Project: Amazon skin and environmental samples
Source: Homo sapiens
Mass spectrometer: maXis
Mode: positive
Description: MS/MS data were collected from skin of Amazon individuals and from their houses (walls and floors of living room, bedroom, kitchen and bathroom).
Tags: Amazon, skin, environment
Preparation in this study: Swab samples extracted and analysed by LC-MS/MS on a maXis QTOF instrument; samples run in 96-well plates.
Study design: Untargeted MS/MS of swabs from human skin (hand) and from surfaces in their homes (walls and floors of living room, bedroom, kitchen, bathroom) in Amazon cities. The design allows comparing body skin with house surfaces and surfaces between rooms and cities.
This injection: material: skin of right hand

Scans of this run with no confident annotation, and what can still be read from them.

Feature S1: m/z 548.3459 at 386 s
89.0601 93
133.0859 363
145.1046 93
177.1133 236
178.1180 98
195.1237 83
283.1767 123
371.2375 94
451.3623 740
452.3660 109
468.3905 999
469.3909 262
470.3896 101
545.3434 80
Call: Tentative composition C24H54NO10S+.

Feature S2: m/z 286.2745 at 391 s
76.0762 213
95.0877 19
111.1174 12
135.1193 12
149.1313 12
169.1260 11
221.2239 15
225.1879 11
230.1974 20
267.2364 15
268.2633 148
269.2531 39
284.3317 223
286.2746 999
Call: C17H36NO2+; most likely C17H35NO2 as [M+H]+. No structure assigned. (p = 0.97).
Peak assignments: 286.2746: C17H36NO2+ precursor | 268.2633: C17H34NO+ (H2O lost) | 111.1174: C8H15+ (C9H21NO2 lost) | 76.0762: C3H10NO+
Structure candidates for C17H35NO2 [M+H]+, most likely first: 38% N-(2-hydroxypropyl)tetradecanamide, CCCCCCCCCCCCCC(=O)NCC(C)O | 62% other

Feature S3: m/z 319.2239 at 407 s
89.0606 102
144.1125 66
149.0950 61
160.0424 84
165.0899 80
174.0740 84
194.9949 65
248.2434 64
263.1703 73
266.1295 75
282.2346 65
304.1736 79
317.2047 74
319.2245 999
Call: The ion is C18H32NaO3+. This ion alone may not settle the call.

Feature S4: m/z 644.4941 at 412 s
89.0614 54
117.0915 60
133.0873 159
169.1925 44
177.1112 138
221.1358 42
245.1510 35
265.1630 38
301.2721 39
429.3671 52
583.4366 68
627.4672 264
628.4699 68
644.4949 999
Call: Tentative composition C32H70NO11+. This ion alone may not settle the call.

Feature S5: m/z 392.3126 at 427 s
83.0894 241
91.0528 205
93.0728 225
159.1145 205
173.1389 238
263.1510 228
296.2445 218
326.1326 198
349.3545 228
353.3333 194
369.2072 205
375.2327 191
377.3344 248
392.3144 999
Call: Tentative composition C22H43NNaO3+. This ion alone may not settle the call. Much of the strong signal is not assigned to this ion.

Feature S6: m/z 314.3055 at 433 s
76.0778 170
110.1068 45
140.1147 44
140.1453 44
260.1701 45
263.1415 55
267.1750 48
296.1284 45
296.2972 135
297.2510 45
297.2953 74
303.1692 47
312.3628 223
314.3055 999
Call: Tentative composition C19H40NO2+.

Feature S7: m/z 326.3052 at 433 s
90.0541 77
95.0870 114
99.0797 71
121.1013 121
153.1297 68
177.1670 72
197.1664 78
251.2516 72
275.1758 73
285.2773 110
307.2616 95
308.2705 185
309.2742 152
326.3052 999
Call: The ion is C20H40NO2+.

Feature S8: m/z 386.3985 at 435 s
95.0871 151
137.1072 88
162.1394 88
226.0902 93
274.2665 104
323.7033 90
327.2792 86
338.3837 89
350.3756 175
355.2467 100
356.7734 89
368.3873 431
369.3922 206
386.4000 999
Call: Tentative composition C24H52NO2+. A better scan would help confirm this.

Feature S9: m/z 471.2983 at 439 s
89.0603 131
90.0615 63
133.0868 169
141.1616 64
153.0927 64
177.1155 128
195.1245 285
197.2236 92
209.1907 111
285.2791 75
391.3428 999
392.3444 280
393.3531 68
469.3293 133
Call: [M+H]+ of C22H46O8S; a weak lead is CCCCCCCCCCCCCCOCCOCCOCCOCCOS(=O)(=O)O or something close to it. Class: Organic sulfuric acids and derivatives. A better scan would help confirm this. (p = 0.66).
Peak assignments: 391.3428: C22H47O5+ (SO3 lost) | 285.2791: C18H37O2+ (C4H10O6S lost) | 209.1907: C14H25O+ | 133.0868: C6H13O3+ | 89.0603: C4H9O2+
Structure candidates for C22H46O8S [M+H]+, most likely first: 66% CCCCCCCCCCCCCCOCCOCCOCCOCCOS(=O)(=O)O | 34% other

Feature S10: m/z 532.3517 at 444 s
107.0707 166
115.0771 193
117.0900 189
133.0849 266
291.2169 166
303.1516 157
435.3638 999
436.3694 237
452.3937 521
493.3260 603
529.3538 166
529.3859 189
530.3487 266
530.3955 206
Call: Tentative composition C24H54NO9S+. The call may need more than this one scan.

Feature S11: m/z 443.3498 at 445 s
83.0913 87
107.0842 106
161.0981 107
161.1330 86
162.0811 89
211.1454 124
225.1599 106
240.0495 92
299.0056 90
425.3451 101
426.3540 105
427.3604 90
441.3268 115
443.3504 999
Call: Tentative composition C29H47O3+. A better scan would help confirm this.

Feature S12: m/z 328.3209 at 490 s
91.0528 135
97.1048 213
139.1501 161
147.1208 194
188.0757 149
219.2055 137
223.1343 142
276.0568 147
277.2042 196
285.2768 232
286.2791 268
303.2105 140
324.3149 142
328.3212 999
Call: Tentative composition C20H42NO2+. Much of the strong signal is not assigned to this ion.

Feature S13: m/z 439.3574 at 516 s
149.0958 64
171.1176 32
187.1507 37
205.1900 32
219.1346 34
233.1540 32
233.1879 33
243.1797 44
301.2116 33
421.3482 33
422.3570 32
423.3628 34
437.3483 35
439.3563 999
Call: The ion is C30H47O2+.

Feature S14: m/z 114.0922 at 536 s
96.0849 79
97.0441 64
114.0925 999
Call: The ion is C6H12NO+. A better scan would help confirm this.

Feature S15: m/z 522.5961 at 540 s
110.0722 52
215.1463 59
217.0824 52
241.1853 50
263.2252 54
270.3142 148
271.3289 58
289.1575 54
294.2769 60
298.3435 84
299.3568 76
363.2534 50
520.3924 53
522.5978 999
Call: Tentative composition C36H76N+.

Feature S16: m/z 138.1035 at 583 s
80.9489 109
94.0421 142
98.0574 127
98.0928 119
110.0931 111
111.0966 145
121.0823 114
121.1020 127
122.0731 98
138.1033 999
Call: Tentative composition C7H12N3+. A better scan would help confirm this.

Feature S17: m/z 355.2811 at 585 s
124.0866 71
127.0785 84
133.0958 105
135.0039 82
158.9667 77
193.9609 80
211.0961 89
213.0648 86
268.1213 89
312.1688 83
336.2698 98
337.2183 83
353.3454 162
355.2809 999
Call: Tentative composition C19H40NaO4+. This ion alone may not settle the call.

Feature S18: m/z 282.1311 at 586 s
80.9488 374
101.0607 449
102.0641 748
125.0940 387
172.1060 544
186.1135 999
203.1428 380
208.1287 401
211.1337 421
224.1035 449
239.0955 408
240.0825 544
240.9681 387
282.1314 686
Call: Precursor loses C3H6 to 240.0825. Fragments with one fitting formula: 101.0607 C5H9O2+.

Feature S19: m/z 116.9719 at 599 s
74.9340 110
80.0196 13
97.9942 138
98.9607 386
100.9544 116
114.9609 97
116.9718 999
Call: Tentatively Chloroacetic acid, O=C(O)CCl (C2H3ClO2, [M+Na]+).

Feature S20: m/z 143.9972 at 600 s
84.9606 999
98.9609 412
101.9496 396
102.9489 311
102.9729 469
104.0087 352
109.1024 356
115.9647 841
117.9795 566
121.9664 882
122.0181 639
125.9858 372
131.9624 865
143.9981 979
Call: Precursor loses H2O to 125.9858, C2H4 to 115.9647, C3H6 to 101.9496.
